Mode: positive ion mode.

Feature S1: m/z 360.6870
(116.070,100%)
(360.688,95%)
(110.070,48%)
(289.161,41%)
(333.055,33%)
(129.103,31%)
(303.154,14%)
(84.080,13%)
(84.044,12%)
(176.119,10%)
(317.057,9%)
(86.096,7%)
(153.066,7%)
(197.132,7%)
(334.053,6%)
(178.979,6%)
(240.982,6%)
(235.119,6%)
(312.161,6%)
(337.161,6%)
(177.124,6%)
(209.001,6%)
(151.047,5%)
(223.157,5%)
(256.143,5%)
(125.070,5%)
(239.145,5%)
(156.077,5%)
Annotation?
By mass alone: 129.103 C6H13N2O+, 116.070 C5H10NO2+, 86.096 C5H12N+, 84.080 C5H10N+, 84.044 C4H6NO+. Elutes at 84 s.

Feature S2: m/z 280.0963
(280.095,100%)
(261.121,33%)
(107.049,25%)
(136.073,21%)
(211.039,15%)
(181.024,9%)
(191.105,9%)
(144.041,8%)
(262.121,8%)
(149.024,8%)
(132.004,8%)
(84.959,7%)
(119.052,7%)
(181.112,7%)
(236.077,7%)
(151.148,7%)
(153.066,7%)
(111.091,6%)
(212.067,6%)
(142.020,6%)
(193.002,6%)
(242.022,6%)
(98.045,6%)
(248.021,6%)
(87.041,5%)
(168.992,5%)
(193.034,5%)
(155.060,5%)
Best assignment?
By mass alone: 111.091 C6H11N2+. Elutes at 85 s.

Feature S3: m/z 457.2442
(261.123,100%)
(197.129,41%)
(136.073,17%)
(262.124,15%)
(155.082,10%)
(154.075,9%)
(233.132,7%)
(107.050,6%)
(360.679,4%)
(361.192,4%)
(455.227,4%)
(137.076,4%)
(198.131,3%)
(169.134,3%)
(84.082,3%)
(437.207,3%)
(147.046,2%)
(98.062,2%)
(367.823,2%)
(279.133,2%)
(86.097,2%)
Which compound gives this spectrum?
Tentatively Mabetailiamide, CC(C)C1NC(=O)C2CCCN2C(=O)C(Cc2ccc(O)cc2)NC(=O)C2CCCN2C1=O or a related isomer (C24H32N4O5, [M+H]+). Class: Carboxylic acids and derivatives. Estimated probability 0.57. Elutes at 88 s.
Annotated peaks: 107.050 = C7H7O+; 155.082 = C7H11N2O2+; 197.129 = C10H17N2O2+; 233.132 = C18H17+; 261.123 = C14H17N2O3+; 361.192 = C23H25N2O2+ (loss of CH8N2O3)
Ranked candidates for C24H32N4O5 [M+H]+: Mabetailiamide, CC(C)C1NC(=O)C2CCCN2C(=O)C(Cc2ccc(O)cc2)NC(=O)C2CCCN2C1=O (57%); something else (43%)

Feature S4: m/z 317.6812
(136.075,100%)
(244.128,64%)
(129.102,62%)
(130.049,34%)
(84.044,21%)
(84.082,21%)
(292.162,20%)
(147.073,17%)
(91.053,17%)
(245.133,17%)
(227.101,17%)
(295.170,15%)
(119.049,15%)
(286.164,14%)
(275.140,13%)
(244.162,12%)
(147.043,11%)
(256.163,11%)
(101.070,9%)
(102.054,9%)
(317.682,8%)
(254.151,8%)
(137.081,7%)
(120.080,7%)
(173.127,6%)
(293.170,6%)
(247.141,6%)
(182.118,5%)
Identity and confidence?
By mass alone: 102.054 C4H8NO2+, 101.070 C4H9N2O+, 84.082 C5H10N+, 84.044 C4H6NO+. Elutes at 91 s.

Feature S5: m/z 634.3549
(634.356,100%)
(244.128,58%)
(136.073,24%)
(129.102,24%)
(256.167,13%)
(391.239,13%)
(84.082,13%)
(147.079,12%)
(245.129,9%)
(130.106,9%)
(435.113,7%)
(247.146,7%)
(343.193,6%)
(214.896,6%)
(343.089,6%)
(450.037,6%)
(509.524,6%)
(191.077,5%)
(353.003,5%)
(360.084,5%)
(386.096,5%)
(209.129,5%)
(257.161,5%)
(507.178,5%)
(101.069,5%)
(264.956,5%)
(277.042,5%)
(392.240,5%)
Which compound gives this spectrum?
Likely formula C30H47N7O8 ([M+H]+, ion C30H48N7O8+). A better scan would help confirm this. Estimated probability 0.89. Elutes at 95 s.
Annotated peaks: 84.082 = C5H10N+; 129.102 = C6H13N2O+; 191.077 = C5H11N4O4+; 244.128 = C10H18N3O4+; 247.146 = C19H19+; 257.161 = C11H21N4O3+; 391.239 = C25H31N2O2+; 634.356 = C30H48N7O8+ (precursor)
Ranked candidates for C30H47N7O8 [M+H]+: CC(C)C(NC(=O)C(CCCCN)NC(=O)C(N)Cc1ccc(O)cc1)C(=O)N1CCCC1C(=O)NC(CCC(N)=O)C(=O)O (in silico) (10%); CC(C)C(NC(=O)C(Cc1ccc(O)cc1)NC(=O)C(N)CCCCN)C(=O)N1CCCC1C(=O)NC(CCC(N)=O)C(=O)O (in silico) (3%); something else (87%)

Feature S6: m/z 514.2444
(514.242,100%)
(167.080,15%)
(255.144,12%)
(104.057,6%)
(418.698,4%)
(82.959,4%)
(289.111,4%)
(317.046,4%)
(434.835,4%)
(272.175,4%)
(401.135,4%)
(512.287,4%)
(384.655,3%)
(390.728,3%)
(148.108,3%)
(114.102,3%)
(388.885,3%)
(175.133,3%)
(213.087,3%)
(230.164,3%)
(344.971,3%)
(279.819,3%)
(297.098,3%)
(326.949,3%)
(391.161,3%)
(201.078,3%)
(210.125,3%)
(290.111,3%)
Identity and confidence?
Likely formula C21H35N7O6S ([M+H]+, ion C21H36N7O6S+). A better scan would help confirm this. Estimated probability 0.76. Elutes at 96 s.
Annotated peaks: 114.102 = C5H12N3+; 167.080 = C8H11N2O2+; 175.133 = C9H19O3+; 230.164 = C14H20N3+; 255.144 = C11H19N4O3+; 272.175 = C16H22N3O+; 514.242 = C21H36N7O6S+ (precursor)

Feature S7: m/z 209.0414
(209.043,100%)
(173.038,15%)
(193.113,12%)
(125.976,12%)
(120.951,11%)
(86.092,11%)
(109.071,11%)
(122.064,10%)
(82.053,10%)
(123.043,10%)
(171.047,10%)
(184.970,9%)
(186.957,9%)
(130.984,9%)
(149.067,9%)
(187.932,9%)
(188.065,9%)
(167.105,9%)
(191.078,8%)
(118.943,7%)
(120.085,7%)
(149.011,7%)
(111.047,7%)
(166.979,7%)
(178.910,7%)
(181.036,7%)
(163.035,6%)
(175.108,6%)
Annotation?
Best ion formula, uncertain: C8H10NaO5+. Another ion of the same compound would help confirm this. Elutes at 96 s.

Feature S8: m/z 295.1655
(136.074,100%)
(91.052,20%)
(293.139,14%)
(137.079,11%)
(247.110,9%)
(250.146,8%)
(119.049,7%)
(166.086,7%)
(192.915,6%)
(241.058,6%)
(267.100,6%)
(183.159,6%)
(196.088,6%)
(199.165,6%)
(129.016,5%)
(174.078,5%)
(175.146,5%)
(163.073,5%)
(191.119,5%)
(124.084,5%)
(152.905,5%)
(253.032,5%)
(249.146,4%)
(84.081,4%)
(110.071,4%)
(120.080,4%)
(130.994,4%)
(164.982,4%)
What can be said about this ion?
Tentatively H-Tyr-Leu-OH, CC(C)CC(NC(=O)C(N)Cc1ccc(O)cc1)C(=O)O or a related isomer (C15H22N2O4, [M+H]+). Class: Carboxylic acids and derivatives. Estimated probability 0.58. Elutes at 98 s.
Annotated peaks: 84.081 = C5H10N+; 119.049 = C8H7O+; 120.080 = C8H10N+; 136.074 = C8H10NO+; 166.086 = C9H12NO2+; 175.146 = C13H19+

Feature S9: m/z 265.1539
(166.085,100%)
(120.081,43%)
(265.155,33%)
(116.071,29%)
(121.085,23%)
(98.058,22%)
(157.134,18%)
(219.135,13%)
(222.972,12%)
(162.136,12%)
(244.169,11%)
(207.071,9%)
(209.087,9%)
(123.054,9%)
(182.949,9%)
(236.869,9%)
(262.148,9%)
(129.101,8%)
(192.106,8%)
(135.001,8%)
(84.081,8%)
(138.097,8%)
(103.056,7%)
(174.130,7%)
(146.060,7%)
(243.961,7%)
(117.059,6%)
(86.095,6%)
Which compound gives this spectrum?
Best ion formula, uncertain: C14H21N2O3+. Class: Carboxylic acids and derivatives. Estimated probability 0.58. Elutes at 98 s.
Annotated peaks: 84.081 = C5H10N+; 86.095 = C5H12N+; 116.071 = C5H10NO2+; 120.081 = C8H10N+; 121.085 = C5H13O3+; 123.054 = C6H7N2O+; 129.101 = C6H13N2O+; 146.060 = C9H8NO+; 166.085 = C9H12NO2+ (loss of C5H9NO); 265.155 = C14H21N2O3+ (precursor)
Ranked candidates for C14H20N2O3 [M+H]+: 2-(5-aminopentanoylamino)-3-phenylpropanoic acid, NCCCCC(=O)NC(Cc1ccccc1)C(=O)O (29%); 2-(4-aminopentanoylamino)-3-phenylpropanoic acid, CC(N)CCC(=O)NC(Cc1ccccc1)C(=O)O (9%); Valylphenylalanine, CC(C)C(N)C(=O)NC(Cc1ccccc1)C(=O)O (3%); something else (59%)

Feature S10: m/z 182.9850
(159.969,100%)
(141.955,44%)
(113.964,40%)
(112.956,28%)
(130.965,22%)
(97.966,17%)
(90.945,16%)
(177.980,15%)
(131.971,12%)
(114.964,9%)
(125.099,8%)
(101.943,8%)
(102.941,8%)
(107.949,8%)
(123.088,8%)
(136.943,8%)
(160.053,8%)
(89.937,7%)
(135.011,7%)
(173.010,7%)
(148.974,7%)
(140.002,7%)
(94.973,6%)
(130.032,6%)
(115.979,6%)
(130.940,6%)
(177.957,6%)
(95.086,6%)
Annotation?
Reads as inorganic or metal-containing ion. Estimated probability 0.80. Elutes at 101 s.

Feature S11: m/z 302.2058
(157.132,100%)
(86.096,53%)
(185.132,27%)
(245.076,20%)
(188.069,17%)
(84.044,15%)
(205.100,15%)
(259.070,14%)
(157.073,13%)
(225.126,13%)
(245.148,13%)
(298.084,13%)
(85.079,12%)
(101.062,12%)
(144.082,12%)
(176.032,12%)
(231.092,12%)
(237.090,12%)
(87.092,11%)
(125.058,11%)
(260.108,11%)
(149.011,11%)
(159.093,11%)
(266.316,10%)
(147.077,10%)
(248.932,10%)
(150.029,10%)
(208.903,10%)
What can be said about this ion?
Best ion formula, uncertain: C14H28N3O4+. A better scan would help confirm this. Some main peaks are unassigned, so the spectrum may be mixed. Elutes at 103 s.

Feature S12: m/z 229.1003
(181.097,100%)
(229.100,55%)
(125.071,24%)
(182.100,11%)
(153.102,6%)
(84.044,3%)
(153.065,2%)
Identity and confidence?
Tentatively cyclo(methionylpropyl), CSCCC1NC(=O)C2CCCN2C1=O or a related isomer (C10H16N2O2S, [M+H]+). Estimated probability 0.60. Elutes at 103 s.
Annotated peaks: 125.071 = C6H9N2O+; 153.102 = C8H13N2O+ (loss of C2H4OS); 181.097 = C9H13N2O2+ (loss of CH4S); 229.100 = C10H17N2O2S+ (precursor)
Ranked candidates for C10H16N2O2S [M+H]+: cyclo(methionylpropyl), CSCCC1NC(=O)C2CCCN2C1=O (60%); something else (40%)

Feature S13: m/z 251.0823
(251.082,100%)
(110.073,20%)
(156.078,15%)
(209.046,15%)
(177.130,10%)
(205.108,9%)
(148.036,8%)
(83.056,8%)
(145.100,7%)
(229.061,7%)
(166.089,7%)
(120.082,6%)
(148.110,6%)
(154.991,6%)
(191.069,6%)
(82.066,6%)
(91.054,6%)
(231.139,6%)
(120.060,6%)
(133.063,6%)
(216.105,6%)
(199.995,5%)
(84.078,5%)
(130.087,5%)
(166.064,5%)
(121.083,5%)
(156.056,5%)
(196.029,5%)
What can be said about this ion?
Likely formula C10H16N2O2S ([M+Na]+, ion C10H16N2NaO2S+). Another ion of the same compound would help confirm this. Estimated probability 0.81. Elutes at 104 s.
Annotated peaks: 82.066 = C5H8N+; 91.054 = C7H7+; 130.087 = C6H12NO2+; 133.063 = C7H10NaO+; 148.036 = C6H7NNaO2+; 148.110 = C8H15NNa+; 156.078 = C9H11NNa+ (loss of CH5NO2S); 166.064 = C7H13NNaS+ (loss of C3H3NO2); 251.082 = C10H16N2NaO2S+ (precursor)

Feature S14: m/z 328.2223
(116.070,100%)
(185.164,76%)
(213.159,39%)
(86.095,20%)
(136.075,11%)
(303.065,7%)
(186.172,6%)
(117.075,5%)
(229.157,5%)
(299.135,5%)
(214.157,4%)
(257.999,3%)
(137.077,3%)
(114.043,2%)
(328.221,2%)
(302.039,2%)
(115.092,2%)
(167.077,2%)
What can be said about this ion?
Tentatively Leu-Val-Pro, CC(C)CC(N)C(=O)NC(C(=O)N1CCCC1C(=O)O)C(C)C or a related isomer (C16H29N3O4, [M+H]+). Estimated probability 0.52. Elutes at 106 s.
Annotated peaks: 86.095 = C5H12N+; 116.070 = C5H10NO2+; 136.075 = C8H10NO+; 185.164 = C10H21N2O+; 213.159 = C11H21N2O2+; 214.157 = C15H20N+; 328.221 = C16H30N3O4+ (precursor)
Ranked candidates for C16H29N3O4 [M+H]+: Ile-Val-Pro, CCC(C)C(N)C(=O)NC(C(=O)N1CCCC1C(=O)O)C(C)C (10%); Val-Ile-Pro, CCC(C)C(NC(=O)C(N)C(C)C)C(=O)N1CCCC1C(=O)O (8%); Leu-Val-Pro, CC(C)CC(N)C(=O)NC(C(=O)N1CCCC1C(=O)O)C(C)C (6%); Val-Leu-Pro, CC(C)CC(NC(=O)C(N)C(C)C)C(=O)N1CCCC1C(=O)O (4%); something else (72%)

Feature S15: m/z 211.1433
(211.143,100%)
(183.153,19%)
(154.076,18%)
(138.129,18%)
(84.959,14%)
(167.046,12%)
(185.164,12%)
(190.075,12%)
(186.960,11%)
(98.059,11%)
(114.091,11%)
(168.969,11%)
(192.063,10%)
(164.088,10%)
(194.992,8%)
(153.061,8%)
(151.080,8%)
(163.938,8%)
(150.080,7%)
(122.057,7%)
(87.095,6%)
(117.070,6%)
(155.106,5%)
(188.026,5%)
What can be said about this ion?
The ion is C11H19N2O2+. Elutes at 107 s.

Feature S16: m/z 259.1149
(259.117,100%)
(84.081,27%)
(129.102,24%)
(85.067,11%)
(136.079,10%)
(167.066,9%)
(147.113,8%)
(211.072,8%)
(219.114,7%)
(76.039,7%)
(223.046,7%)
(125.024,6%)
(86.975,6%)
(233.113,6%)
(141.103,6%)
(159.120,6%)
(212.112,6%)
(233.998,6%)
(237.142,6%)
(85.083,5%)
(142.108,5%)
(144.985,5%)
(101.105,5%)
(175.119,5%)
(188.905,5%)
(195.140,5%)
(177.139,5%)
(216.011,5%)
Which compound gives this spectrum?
By mass alone: 84.081 C5H10N+, 76.039 C2H6NO2+. Elutes at 111 s.

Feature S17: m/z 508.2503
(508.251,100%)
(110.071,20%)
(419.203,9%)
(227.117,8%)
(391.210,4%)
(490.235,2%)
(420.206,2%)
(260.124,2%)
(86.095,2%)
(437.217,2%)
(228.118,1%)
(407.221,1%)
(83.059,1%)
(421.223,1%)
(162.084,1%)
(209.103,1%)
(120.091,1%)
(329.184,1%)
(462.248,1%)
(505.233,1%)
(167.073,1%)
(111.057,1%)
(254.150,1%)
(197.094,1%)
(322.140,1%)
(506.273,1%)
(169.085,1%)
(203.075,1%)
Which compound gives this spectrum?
Likely formula C22H33N7O7 ([M+H]+, ion C22H34N7O7+). Class: Polypeptides. Estimated probability 0.84. Elutes at 113 s.
Annotated peaks: 83.059 = C4H7N2+; 110.071 = C5H8N3+; 169.085 = C9H13O3+; 209.103 = C9H13N4O2+; 227.117 = C14H15N2O+; 254.150 = C12H20N3O3+; 322.140 = C15H20N3O5+; 329.184 = C19H25N2O3+; 419.203 = C19H27N6O5+ (loss of C3H7NO2); 490.235 = C22H32N7O6+ (loss of H2O); 508.251 = C22H34N7O7+ (precursor)
Ranked candidates for C22H33N7O7 [M+H]+: CC(C)CC(NC(=O)CNC(=O)C1CCC(=O)N1)C(=O)NC(Cc1cnc[nH]1)C(=O)NC(C)C(=O)O (in silico) (12%); CCC(C)C(NC(=O)CNC(=O)C1CCC(=O)N1)C(=O)NC(Cc1cnc[nH]1)C(=O)NC(C)C(=O)O (in silico) (7%); something else (81%)

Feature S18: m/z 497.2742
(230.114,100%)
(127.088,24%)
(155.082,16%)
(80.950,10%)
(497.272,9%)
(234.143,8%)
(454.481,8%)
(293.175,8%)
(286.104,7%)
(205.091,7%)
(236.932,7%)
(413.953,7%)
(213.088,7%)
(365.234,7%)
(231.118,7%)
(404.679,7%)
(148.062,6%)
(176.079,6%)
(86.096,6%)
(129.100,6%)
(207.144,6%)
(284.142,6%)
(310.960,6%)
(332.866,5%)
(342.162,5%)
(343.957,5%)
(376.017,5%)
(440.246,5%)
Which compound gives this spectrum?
Likely formula C22H36N6O7 ([M+H]+, ion C22H37N6O7+). Class: Polypeptides. A better scan would help confirm this. Estimated probability 0.87. Elutes at 115 s.
Annotated peaks: 86.096 = C5H12N+; 155.082 = C7H11N2O2+; 205.091 = C6H13N4O4+; 207.144 = C7H19N4O3+; 234.143 = C9H20N3O4+; 293.175 = C17H25O4+; 342.162 = C15H24N3O6+; 440.246 = C20H34N5O6+ (loss of C2H3NO); 497.272 = C22H37N6O7+ (precursor)
Ranked candidates for C22H36N6O7 [M+H]+: CCC(C)C(NC(=O)C1CCCN1C(=O)CN)C(=O)N1CCCC1C(=O)NC(CC(N)=O)C(=O)O (19%); CCC(C)C(NC(=O)CNC(=O)C1CCCN1)C(=O)N1CCCC1C(=O)NC(CC(N)=O)C(=O)O (in silico) (3%); something else (78%)

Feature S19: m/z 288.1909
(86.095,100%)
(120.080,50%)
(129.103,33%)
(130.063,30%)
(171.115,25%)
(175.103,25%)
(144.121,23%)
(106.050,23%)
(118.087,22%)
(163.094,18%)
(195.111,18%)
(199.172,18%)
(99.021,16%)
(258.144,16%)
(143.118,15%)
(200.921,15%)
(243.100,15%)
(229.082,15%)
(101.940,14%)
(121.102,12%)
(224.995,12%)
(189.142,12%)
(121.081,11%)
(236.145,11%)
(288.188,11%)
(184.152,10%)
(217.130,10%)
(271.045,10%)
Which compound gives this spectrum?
The ion is C13H26N3O4+. A better scan would help confirm this. Some main peaks are unassigned, so the spectrum may be mixed. Elutes at 116 s.

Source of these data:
Study organism: Homo sapiens
Mass spectrometer: maXis
Study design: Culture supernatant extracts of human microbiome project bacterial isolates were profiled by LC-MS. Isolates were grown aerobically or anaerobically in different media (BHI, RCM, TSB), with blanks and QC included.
Medium: tryptic soy broth
Extract: SPE, 100% methanol elution
Method: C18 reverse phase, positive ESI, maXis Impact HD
Setting: anaerobic
Material: culture supernatant
Strain: Gardnerella vaginalis JCP8522
Study: HMP cultures full set
Accession: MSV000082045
